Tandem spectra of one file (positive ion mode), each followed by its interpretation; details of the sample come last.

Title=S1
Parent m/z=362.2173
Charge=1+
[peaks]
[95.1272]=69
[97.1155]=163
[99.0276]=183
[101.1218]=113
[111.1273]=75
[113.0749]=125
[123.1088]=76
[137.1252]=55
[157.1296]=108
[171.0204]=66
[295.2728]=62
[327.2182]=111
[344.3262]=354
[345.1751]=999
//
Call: Ion formula C17H32NO7+; adduct and structure open. This scan alone may not settle the call. Observed at 8.2 min.

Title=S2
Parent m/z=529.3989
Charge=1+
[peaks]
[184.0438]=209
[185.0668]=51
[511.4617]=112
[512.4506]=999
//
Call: Best ion formula, uncertain: C32H53N2O4+. This scan alone may not settle the call. Much of the strong signal is not assigned to this ion. Observed at 7.9 min.

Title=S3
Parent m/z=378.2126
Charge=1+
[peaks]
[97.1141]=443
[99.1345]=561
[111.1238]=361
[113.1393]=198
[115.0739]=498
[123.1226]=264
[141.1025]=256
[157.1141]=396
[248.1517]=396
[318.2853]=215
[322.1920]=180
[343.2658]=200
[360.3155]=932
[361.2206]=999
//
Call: By mass alone: 141.1025 C7H13N2O+. Observed at 7.4 min.

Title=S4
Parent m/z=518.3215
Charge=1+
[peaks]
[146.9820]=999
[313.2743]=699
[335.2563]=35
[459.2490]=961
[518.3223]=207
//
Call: A weak lead: LPC 16:0, C24H50NO7P, [M+Na]+. Estimated probability 0.64. Observed at 7.3 min.
Peaks:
  146.9820 = C2H5NaO4P+
  313.2743 = C19H37O3+
  459.2490 = C21H41NaO7P+ loss of C3H9N
  518.3223 = C24H50NNaO7P+ (precursor)

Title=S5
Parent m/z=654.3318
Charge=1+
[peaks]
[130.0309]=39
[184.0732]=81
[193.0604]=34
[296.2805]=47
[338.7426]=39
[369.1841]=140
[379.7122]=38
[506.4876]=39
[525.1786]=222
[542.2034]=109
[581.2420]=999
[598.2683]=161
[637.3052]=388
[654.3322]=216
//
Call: Best ion formula, uncertain: C33H54NO8P2+. Estimated probability 0.58. Observed at 8.0 min.
Peaks:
  184.0732 = C5H15NO4P+
  369.1841 = C19H30O5P+
  525.1786 = C25H35O8P2+
  581.2420 = C29H43O8P2+ loss of C4H11N
  598.2683 = C29H46NO8P2+ loss of C4H8
  637.3052 = C33H51O8P2+ loss of NH3
  654.3322 = C33H54NO8P2+ (precursor)
Possible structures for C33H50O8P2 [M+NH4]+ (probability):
  CC(C)(C)c1ccc(OP2(=O)OCC3(CO2)COP(=O)(Oc2ccc(C(C)(C)C)cc2C(C)(C)C)OC3)c(C(C)(C)C)c1: 0.33
  none of these: 0.67

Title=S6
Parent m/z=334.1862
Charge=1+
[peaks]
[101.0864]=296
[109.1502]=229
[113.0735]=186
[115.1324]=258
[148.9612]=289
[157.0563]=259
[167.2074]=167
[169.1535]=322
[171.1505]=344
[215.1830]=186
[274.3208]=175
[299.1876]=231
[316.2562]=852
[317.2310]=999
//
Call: Best ion formula, uncertain: C15H28NO7+. This scan alone may not settle the call. Observed at 7.3 min.

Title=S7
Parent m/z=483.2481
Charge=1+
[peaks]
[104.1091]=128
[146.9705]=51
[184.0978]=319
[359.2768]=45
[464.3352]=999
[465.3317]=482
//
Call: Best ion formula, uncertain: C23H41NaO7P+. This ion alone may not settle the call. Observed at 6.9 min.

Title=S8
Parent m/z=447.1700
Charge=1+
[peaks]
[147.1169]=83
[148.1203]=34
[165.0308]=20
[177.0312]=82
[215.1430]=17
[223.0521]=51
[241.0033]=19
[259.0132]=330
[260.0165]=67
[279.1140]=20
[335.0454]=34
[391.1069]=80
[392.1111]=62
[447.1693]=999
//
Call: Mass differences fit C4H8 to 391.1069. By mass alone: 147.1169 C11H15+. Observed at 6.8 min.

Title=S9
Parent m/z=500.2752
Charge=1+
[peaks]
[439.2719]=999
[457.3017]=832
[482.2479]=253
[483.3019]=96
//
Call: Best ion formula, uncertain: C23H44NNaO7P+. This scan alone may not settle the call. Observed at 7.1 min.

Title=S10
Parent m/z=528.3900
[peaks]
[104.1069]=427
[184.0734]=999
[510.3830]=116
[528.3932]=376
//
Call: By mass alone: 104.1069 C5H14NO+. Formula candidates: C28H55N3O4P+ 0.08. Observed at 7.8 min.

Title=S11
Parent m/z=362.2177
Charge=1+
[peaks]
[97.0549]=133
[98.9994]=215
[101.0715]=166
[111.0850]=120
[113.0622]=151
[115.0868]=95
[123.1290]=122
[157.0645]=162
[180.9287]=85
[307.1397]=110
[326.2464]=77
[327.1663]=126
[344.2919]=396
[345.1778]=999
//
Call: Ion formula C17H32NO7+; adduct and structure open. This scan alone may not settle the call. Observed at 6.8 min.

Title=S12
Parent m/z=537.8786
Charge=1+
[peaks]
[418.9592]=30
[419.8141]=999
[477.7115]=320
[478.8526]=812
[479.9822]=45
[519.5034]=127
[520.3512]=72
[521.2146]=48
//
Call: Reads as inorganic or metal-containing ion. This scan alone may not settle the call. Estimated probability 0.78. Observed at 7.9 min.

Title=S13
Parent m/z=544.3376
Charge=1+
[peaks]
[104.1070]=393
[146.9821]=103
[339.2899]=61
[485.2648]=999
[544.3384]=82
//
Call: A weak lead: LPC 18:1, C26H52NO7P, [M+Na]+. This ion alone may not settle the call. Estimated probability 0.50. Observed at 7.8 min.
Peaks:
  104.1070 = C5H14NO+
  146.9821 = C2H5NaO4P+
  339.2899 = C21H39O3+
  485.2648 = C23H43NaO7P+ loss of C3H9N
  544.3384 = C26H52NNaO7P+ (precursor)

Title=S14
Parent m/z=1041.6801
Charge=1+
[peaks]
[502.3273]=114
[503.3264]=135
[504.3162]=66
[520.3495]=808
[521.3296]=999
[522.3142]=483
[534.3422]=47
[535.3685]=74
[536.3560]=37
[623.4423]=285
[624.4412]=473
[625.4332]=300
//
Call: Best ion formula, uncertain: C52H101N2O14P2+. What was isolated is the M+2 isotope of that ion. Observed at 6.9 min.

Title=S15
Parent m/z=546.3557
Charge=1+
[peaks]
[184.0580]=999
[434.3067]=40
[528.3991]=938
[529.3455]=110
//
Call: Best ion formula, uncertain: C28H53NO7P+. This scan alone may not settle the call. Much of the strong signal is not assigned to this ion. Observed at 7.1 min.

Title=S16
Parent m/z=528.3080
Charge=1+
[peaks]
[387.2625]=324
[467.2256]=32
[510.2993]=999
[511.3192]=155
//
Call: Likely the lipid LPE 22:5 (C27H46NO7P, [M+H]+). This scan alone may not settle the call. Estimated probability 0.78. Observed at 7.2 min.
Peaks:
  510.2993 = C27H45NO6P+ loss of H2O

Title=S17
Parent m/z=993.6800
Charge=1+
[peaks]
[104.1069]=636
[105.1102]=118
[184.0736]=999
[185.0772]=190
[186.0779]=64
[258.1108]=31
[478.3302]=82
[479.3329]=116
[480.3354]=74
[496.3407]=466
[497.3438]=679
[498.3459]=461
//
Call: Best ion formula, uncertain: C48H101N2O14P2+. What was isolated is the M+2 isotope of that ion. Estimated probability 0.55. Observed at 7.6 min.

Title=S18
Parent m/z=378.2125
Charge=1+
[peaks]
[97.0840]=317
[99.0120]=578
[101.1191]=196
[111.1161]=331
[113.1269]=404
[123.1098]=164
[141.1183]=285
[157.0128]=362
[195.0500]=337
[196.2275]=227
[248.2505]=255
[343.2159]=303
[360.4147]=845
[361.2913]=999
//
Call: Best ion formula, uncertain: C17H32NO8+. This scan alone may not settle the call. Observed at 8.2 min.

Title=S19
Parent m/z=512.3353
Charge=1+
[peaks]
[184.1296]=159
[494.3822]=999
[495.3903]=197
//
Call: Best ion formula, uncertain: C24H51NO8P+. This scan alone may not settle the call. Much of the strong signal is not assigned to this ion. Observed at 6.7 min.

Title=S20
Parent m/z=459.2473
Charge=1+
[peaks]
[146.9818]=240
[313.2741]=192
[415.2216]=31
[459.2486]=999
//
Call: [M+Na]+ of C21H41O7P; a weak lead is C=COP(=O)(O)OCC(O)COC(=O)CCCCCCCCCCCCCCC or something close to it. Likely class: Glycerophospholipids. Estimated probability 0.51. Observed at 7.6 min.
Peaks:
  146.9818 = C2H5NaO4P+
  313.2741 = C19H37O3+
  415.2216 = C19H37NaO6P+ loss of C2H4O
  459.2486 = C21H41NaO7P+ (precursor)
Possible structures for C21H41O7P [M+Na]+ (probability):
  C=COP(=O)(O)OCC(O)COC(=O)CCCCCCCCCCCCCCC: 0.25
  CCCCCCCCCCCCCCCC(=O)OCC(O)COP1(=O)OCCO1 (in silico): 0.10
  none of these: 0.65

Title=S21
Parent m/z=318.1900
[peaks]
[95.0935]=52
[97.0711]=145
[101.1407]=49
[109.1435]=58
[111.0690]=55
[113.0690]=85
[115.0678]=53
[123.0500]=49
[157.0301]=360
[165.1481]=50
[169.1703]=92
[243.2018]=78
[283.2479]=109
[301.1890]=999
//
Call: Ion formula C15H28NO6+; adduct and structure open. This scan alone may not settle the call. Estimated probability 0.97. Observed at 7.1 min.

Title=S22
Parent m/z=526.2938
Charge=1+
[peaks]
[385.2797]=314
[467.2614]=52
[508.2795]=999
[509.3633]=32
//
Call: Best ion formula, uncertain: C27H45NO7P+. This scan alone may not settle the call. Observed at 6.8 min.

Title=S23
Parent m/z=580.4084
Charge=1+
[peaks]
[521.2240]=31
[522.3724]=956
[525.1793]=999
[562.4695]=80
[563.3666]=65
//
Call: Best ion formula, uncertain: C28H59N3O7P+. This scan alone may not settle the call. Observed at 7.9 min.

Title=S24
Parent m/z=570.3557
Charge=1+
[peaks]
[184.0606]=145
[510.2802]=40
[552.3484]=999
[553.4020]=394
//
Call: Ion formula C30H53NO7P+; adduct and structure open. This scan alone may not settle the call. Observed at 7.4 min.

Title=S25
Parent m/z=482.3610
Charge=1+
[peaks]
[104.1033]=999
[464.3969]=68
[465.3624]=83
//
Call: Best ion formula, uncertain: C24H53NO6P+. This scan alone may not settle the call. Observed at 8.3 min.

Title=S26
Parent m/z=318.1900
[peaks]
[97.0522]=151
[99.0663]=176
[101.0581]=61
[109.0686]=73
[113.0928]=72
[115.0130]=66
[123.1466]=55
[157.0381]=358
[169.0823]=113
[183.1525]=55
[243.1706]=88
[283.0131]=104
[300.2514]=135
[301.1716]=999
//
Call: Ion formula C15H28NO6+; adduct and structure open. This scan alone may not settle the call. Much of the strong signal is not assigned to this ion. Observed at 8.2 min.

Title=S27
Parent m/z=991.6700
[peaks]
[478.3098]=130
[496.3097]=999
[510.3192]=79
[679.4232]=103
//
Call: Best ion formula, uncertain: C48H101N2O14P2+. This scan alone may not settle the call. Estimated probability 0.70. Observed at 7.3 min.
Peaks:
  510.3192 = C24H49NO8P+

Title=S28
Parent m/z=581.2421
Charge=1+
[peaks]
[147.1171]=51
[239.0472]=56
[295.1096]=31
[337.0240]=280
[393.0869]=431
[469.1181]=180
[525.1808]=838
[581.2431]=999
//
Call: Mass differences fit C4H8 to 525.1808. By mass alone: 147.1171 C11H15+. Formula candidates: C29H43O8P2+ 0.20. Observed at 8.0 min.

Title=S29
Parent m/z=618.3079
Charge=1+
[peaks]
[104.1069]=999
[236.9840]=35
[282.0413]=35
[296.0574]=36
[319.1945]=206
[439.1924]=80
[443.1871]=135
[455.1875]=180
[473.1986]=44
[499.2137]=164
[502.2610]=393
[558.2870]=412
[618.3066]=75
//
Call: Mass differences fit C2H4O2 to 558.2870. By mass alone: 104.1069 C5H14NO+. Observed at 7.0 min.

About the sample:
MS platform: LTQ Velos ETD
Preparation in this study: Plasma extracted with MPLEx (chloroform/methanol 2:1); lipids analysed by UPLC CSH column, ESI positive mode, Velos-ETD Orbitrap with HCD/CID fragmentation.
Run type: pooled QC
Method: LC-MS/MS lipidomics, positive mode
Title: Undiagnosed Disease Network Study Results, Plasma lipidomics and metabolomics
